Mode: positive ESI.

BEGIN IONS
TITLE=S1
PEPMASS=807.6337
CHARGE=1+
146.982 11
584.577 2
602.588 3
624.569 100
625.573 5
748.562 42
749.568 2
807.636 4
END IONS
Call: A weak lead: SM 40:2;O2, C45H89N2O6P, [M+Na]+. Observed at 1332 s.
Peaks: 146.982: C2H5NaO4P+; 748.562: C42H80NNaO6P+ (C3H9N lost); 807.636: C45H89N2NaO6P+ precursor

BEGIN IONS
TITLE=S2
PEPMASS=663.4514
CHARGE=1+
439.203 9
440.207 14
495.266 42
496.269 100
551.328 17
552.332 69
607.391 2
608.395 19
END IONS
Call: Likely Tris(2,4-di-tert-butylphenyl)phosphate, CC(C)(C)c1ccc(OP(=O)(Oc2ccc(C(C)(C)C)cc2C(C)(C)C)Oc2ccc(C(C)(C)C)cc2C(C)(C)C)c(C(C)(C)C)c1 (C42H63O4P, [M+H]+). Observed at 1258 s.

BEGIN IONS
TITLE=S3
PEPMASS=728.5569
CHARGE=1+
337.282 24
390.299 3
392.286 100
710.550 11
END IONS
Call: Tentative composition C41H79NO7P+. This scan alone may not settle the call. Observed at 1327 s.

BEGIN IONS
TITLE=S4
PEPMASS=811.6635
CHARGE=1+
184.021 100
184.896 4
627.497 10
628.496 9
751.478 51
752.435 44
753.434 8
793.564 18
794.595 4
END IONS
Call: Tentative composition C47H92N2O6P+. This scan alone may not settle the call. Some main peaks are unassigned, so the spectrum may be mixed. Observed at 1326 s.

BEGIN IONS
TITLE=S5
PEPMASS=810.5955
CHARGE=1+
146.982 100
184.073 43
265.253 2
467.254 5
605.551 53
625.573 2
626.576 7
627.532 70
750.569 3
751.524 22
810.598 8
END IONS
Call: The ion is C44H86NNaO8P+. This scan alone may not settle the call. Observed at 1317 s.
Peaks: 146.982: C2H5NaO4P+; 467.254: C23H41NaO6P+; 605.551: C39H73O4+; 751.524: C41H77NaO8P+ (C3H9N lost); 810.598: C44H86NNaO8P+ precursor

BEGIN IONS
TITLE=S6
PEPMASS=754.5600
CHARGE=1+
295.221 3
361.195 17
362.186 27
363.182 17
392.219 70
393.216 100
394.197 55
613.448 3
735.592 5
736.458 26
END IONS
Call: Tentative formulas, best first: C46H76NO7+ 0.60. If right, neutral C46H75NO7, [M+H]+. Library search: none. Observed at 1308 s.

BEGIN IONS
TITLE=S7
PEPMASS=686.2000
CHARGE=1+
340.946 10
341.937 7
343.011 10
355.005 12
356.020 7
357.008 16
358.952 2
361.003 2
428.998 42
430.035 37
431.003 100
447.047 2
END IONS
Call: Likely siloxane background ion. This scan alone may not settle the call. Observed at 1291 s.

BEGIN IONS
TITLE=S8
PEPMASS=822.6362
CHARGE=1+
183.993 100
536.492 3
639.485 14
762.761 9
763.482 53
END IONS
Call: Tentative composition C48H89NO7P+. This scan alone may not settle the call. Observed at 1300 s.
Peaks: 183.993: C7H5O4P+•

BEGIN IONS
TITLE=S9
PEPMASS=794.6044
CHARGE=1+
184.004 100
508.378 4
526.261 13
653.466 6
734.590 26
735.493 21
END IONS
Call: Likely the lipid PC O-38:5 (C46H84NO7P, [M+H]+). Observed at 1292 s.

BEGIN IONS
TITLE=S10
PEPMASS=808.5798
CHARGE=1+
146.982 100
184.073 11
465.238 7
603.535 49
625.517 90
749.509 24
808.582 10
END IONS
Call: C44H84NNaO8P+; most likely C44H84NO8P as [M+Na]+. No structure assigned. Observed at 1263 s.
Peaks: 146.982: C2H5NaO4P+; 465.238: C23H39NaO6P+; 749.509: C41H75NaO8P+ (C3H9N lost); 808.582: C44H84NNaO8P+ precursor

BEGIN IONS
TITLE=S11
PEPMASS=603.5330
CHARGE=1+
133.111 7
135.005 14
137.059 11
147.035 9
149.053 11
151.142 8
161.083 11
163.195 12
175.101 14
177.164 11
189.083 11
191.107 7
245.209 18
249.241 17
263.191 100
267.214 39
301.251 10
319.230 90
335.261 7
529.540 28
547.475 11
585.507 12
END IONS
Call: Tentative composition C39H71O4+. This scan alone may not settle the call. Some main peaks are unassigned, so the spectrum may be mixed. Observed at 1275 s.

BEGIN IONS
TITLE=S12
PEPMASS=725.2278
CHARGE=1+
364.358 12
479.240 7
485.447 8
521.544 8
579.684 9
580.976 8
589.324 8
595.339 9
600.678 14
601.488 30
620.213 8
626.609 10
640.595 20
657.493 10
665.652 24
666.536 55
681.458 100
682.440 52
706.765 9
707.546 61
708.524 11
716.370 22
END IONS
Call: Tentative composition C33H41O18+. This scan alone may not settle the call. Some main peaks are unassigned, so the spectrum may be mixed. Observed at 1295 s.

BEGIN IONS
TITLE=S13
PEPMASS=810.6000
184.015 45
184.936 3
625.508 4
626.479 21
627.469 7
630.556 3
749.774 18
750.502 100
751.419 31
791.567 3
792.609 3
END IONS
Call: Tentative composition C46H85NO8P+. This scan alone may not settle the call. Some main peaks are unassigned, so the spectrum may be mixed. Observed at 1264 s.

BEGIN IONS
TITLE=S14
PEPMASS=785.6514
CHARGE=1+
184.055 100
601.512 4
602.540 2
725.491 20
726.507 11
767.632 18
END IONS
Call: The ion is C45H90N2O6P+. This scan alone may not settle the call. Some main peaks are unassigned, so the spectrum may be mixed. Observed at 1317 s.

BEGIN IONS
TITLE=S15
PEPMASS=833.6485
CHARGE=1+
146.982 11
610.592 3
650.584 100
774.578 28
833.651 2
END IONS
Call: Likely the lipid SM 42:3;O2 (C47H91N2O6P, [M+Na]+). Observed at 1330 s.
Peaks: 146.982: C2H5NaO4P+; 774.578: C44H82NNaO6P+ (C3H9N lost); 833.651: C47H91N2NaO6P+ precursor

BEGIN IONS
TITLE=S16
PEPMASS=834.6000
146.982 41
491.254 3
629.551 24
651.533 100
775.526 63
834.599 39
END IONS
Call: Tentative composition C46H86NNaO8P+. Observed at 1276 s.
Peaks: 146.982: C2H5NaO4P+; 629.551: C41H73O4+; 775.526: C43H77NaO8P+ (C3H9N lost); 834.599: C46H86NNaO8P+ precursor

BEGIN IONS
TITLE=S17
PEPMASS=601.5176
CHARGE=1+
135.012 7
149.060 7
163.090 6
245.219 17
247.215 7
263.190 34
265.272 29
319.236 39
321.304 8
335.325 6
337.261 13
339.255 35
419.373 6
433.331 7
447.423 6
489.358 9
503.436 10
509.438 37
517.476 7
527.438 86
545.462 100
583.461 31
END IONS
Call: Tentative composition C39H69O4+. This scan alone may not settle the call. Some main peaks are unassigned, so the spectrum may be mixed. Observed at 1343 s.

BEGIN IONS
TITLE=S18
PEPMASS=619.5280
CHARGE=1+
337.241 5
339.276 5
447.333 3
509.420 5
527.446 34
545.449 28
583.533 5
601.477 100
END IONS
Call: The ion is C39H71O5+. This scan alone may not settle the call. Some main peaks are unassigned, so the spectrum may be mixed. Observed at 1345 s.

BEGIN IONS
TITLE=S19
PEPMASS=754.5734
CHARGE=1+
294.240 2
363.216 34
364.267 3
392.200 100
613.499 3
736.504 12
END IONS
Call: Tentative composition C43H81NO7P+. Observed at 1343 s.

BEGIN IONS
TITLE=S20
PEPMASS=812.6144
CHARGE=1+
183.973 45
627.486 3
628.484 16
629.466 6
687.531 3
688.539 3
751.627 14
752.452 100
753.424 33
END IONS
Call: Tentative composition C46H87NO8P+. Some main peaks are unassigned, so the spectrum may be mixed. Observed at 1315 s.

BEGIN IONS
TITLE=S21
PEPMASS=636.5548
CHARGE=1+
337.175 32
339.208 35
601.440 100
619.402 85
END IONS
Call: Tentative composition C39H74NO5+. This scan alone may not settle the call. Some main peaks are unassigned, so the spectrum may be mixed. Observed at 1343 s.

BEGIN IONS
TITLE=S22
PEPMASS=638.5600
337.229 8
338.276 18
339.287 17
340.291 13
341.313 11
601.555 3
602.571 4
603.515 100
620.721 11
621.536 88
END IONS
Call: Likely inorganic or metal-containing ion. Observed at 1347 s.

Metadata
Organism or sample type: Homo sapiens
Acquired on: LTQ Velos ETD
Run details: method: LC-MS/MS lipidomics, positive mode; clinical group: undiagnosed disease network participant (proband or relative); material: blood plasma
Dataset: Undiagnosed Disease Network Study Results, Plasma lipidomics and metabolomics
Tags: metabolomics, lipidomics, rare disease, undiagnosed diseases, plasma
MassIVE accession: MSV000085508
